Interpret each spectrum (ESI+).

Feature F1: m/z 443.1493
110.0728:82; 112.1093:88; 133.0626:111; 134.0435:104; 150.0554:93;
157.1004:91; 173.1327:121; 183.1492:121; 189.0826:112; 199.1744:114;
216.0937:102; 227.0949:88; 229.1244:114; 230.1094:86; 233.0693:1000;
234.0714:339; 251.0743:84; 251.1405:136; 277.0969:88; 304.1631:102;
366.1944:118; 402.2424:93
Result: Tentative composition C26H20N4NaO2+. Another ion of the same compound would help confirm this. tR 162 s.

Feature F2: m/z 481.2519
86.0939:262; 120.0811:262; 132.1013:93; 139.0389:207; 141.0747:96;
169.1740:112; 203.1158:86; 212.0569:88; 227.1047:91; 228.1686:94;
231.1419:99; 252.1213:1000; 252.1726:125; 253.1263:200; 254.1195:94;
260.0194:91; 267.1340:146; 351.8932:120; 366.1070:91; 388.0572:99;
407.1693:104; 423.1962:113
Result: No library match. No formula scored well. Low-mass fragments fit 120.0811 C8H10N+. tR 205 s.

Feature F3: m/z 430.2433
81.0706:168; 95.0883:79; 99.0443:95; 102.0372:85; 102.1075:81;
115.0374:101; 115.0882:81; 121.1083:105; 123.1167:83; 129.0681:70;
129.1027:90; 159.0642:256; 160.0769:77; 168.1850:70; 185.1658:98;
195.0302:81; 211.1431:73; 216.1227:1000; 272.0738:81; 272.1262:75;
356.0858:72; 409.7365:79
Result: Tentative composition C21H36NO8+. Estimated probability 0.58. tR 225 s.

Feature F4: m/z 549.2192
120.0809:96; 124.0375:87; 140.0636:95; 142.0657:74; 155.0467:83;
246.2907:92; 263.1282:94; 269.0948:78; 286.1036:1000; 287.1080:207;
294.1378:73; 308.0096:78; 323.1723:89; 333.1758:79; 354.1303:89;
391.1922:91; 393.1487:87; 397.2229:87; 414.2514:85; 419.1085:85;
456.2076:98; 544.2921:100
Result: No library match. No formula scored well. Low-mass fragments fit 142.0657 C10H8N+, 120.0809 C8H10N+. tR 227 s.

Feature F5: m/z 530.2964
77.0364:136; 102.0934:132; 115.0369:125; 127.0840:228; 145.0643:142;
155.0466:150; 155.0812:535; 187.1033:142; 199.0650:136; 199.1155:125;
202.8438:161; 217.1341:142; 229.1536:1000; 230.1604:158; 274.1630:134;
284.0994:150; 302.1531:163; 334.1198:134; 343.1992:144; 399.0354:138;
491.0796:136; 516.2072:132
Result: Tentative composition C27H40N5O6+. This scan alone may not settle the call. Estimated probability 0.78. tR 232 s.
Possible structures for C27H39N5O6 [M+H]+ (probability): CCC(C)C(NC(=O)C1CCCN1C(=O)C(Cc1ccccc1)NC(=O)C1CCCN1C(=O)CN)C(=O)O: 0.13 | CC(C)CC(NC(=O)C1CCCN1C(=O)C(Cc1ccccc1)NC(=O)C1CCCN1C(=O)CN)C(=O)O: 0.08 | CC=C(NC(=O)C(C)N)C(=O)NC(Cc1ccccc1)C(=O)N1CCCC1C(=O)NC(CC(C)C)C(=O)O (in silico): 0.03 | other: 0.76

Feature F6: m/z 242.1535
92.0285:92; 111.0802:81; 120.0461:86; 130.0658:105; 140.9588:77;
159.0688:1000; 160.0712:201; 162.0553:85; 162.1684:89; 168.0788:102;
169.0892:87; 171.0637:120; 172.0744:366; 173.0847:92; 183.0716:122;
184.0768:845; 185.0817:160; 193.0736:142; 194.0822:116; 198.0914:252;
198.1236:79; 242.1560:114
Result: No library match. Ranked ion formulas (unconfirmed): C16H20NO+ (51% of fragment height). The first would be C16H19NO as [M+H]+. Low-mass fragments fit 130.0658 C9H8N+. tR 316 s.

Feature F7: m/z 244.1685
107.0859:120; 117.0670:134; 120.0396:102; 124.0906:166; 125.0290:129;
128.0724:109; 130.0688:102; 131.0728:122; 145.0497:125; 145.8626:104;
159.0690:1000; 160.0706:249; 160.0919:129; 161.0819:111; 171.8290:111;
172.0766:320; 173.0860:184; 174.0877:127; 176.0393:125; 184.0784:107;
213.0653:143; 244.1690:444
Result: Ion C16H22NO+, likely [M+H]+ of C16H21NO; structure open. Much of the strong signal is not assigned to this ion. tR 344 s.

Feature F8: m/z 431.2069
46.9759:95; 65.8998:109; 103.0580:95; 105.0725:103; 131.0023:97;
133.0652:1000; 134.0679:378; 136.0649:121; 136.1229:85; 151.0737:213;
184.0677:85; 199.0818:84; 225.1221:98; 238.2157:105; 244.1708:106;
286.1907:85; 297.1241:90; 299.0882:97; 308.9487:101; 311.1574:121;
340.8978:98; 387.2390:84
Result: Composition C24H31O7+; not identified further. This scan alone may not settle the call. Much of the strong signal is not assigned to this ion. tR 350 s.

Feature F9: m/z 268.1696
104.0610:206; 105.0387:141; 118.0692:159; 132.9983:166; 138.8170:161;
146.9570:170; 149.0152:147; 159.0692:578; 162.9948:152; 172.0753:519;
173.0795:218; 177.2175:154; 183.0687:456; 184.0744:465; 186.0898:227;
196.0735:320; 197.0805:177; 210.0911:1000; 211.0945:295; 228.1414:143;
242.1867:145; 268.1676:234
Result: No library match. Ranked ion formulas (unconfirmed): C18H22NO+ (42% of fragment height). The first would be C18H21NO as [M+H]+. tR 355 s.

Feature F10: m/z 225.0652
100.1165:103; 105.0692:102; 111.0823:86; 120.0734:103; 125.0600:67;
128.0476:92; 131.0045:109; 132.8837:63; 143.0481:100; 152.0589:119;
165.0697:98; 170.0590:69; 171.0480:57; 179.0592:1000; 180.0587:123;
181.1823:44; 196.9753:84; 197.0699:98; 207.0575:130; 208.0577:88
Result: [M+H]+ of C13H8N2O2, probably phenazine-1-carboxylic acid, O=C(O)c1cccc2nc3ccccc3nc12. Estimated probability 0.84. tR 370 s.
Possible structures for C13H8N2O2 [M+H]+ (probability): phenazine-1-carboxylic acid, O=C(O)c1cccc2nc3ccccc3nc12: 0.84 | other: 0.16

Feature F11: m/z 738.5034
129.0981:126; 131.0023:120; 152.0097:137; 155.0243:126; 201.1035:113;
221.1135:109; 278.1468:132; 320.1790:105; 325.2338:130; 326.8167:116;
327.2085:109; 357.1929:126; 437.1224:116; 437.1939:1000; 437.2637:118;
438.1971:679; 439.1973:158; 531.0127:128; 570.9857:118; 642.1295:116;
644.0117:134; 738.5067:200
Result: Tentative composition C41H73NO8P+. This scan alone may not settle the call. tR 371 s.

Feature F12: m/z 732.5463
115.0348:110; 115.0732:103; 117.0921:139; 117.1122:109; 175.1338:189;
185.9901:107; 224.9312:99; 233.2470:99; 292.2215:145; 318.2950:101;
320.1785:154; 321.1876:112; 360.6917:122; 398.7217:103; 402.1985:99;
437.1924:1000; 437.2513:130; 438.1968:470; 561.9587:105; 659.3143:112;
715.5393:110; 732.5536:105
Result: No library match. No formula scored well. Low-mass fragments fit 117.1122 C4H13N4+, 117.0921 C6H13O2+. tR 372 s.

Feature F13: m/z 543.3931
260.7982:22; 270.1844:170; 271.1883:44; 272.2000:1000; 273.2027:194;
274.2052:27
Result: Tentative composition C36H51N2O2+. Estimated probability 0.85. tR 375 s.

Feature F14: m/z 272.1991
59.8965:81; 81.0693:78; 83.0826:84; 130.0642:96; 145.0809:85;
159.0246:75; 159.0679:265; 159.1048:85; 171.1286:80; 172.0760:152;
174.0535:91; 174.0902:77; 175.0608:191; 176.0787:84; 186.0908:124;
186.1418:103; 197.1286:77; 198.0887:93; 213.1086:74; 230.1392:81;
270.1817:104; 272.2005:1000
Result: Composition C18H26NO+; not identified further. This scan alone may not settle the call. tR 392 s.

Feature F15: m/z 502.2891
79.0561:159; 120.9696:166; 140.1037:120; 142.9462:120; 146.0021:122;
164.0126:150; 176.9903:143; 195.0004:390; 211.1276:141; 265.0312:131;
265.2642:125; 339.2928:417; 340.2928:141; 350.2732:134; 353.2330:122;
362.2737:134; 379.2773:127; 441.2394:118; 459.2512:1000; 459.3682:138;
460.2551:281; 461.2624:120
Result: Likely the lipid LPE 18:1 (C23H46NO7P, [M+Na]+). tR 409 s.

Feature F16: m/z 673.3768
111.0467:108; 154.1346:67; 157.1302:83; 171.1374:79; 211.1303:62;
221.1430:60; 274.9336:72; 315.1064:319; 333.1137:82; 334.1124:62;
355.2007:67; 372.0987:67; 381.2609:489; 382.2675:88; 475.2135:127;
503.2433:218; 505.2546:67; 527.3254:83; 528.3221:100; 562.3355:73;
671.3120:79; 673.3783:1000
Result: Ion C32H58NaO13+, likely [M+Na]+ of C32H58O13; structure open. Estimated probability 0.81. tR 410 s.
Possible structures for C32H58O13 [M+Na]+ (probability): Rha-Rha-C10-C10, CCCCCCCC(CC(=O)O)OC(=O)CC(CCCCCCC)OC1OC(C)C(O)C(O)C1OC1OC(C)C(O)C(O)C1O: 0.38 | CCCCCCCC(CC(=O)O)OC(=O)CC(CCCCCCC)OC1OC(C)C(O)C(OC2OC(C)C(O)C(O)C2O)C1O: 0.10 | CCCCCC(C)C(CC(=O)O)OC(=O)CC(OC1OC(C)C(O)C(O)C1OC1OC(C)C(O)C(O)C1O)C(C)CCCCC: 0.07 | other: 0.45

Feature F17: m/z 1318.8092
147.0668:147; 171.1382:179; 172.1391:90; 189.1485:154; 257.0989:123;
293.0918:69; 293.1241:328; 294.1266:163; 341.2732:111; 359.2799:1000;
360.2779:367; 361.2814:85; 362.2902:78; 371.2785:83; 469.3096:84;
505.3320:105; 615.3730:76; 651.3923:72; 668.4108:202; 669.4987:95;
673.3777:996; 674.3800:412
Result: Ion C64H120NO26+, likely [2M+NH4]+ of C32H58O13; structure open. Another ion of the same compound would help confirm this. Estimated probability 0.75. tR 417 s.

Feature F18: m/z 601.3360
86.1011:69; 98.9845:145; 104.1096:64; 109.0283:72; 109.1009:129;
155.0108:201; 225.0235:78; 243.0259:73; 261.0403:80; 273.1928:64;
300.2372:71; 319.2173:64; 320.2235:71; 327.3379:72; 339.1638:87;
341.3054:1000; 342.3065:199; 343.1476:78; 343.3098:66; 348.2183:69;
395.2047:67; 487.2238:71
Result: Likely the lipid LPI 18:0 (C27H53O12P, [M+H]+). Estimated probability 0.75. tR 423 s.

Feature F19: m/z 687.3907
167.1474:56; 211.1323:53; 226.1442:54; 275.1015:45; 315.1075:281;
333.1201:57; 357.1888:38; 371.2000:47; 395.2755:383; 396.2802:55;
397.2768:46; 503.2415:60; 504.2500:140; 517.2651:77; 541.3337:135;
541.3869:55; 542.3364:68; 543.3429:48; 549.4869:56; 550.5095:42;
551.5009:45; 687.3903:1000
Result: Ion C33H60NaO13+, likely [M+Na]+ of C33H60O13; structure open. Estimated probability 0.81. tR 432 s.
Possible structures for C33H60O13 [M+Na]+ (probability): CCCCCCCCC(CC(=O)O)OC(=O)CC(CCCCCCC)OC1OC(C)C(O)C(O)C1OC1OC(C)C(O)C(O)C1O (in silico): 0.08 | CCCCCCCC(CC(=O)OC)OC(=O)CC(CCCCCCC)OC1OC(C)C(O)C(O)C1OC1OC(C)C(O)C(O)C1O (in silico): 0.03 | other: 0.89

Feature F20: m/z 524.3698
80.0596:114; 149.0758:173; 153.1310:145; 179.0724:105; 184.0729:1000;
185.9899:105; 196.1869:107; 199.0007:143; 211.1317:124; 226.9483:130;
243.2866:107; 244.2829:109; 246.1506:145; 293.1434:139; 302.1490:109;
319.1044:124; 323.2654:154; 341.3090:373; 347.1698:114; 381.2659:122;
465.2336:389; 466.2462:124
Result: Tentative composition C26H55NO7P+. tR 439 s.

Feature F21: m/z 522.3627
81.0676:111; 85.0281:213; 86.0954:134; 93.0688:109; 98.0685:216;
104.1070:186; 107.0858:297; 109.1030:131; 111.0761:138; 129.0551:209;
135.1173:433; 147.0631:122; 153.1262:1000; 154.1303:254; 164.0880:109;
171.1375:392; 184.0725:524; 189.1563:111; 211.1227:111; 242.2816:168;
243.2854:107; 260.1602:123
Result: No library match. No formula scored well. Low-mass fragments fit 135.1173 C10H15+, 107.0858 C8H11+, 104.1070 C5H14NO+. tR 441 s.

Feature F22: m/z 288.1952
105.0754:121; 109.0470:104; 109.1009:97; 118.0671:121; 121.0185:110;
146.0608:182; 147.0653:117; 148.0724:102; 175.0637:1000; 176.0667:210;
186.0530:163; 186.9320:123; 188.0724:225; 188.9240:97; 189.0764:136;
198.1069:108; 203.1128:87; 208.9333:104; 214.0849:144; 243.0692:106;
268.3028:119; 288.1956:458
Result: Composition C18H26NO2+; not identified further. tR 442 s.

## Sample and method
Organism listed for the study: Homo sapiens
MS platform: maXis
Preparation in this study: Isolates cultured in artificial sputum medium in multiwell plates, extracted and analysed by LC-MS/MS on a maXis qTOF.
Material: culture
Medium: artificial sputum medium
Title: CF Strains ASM Media
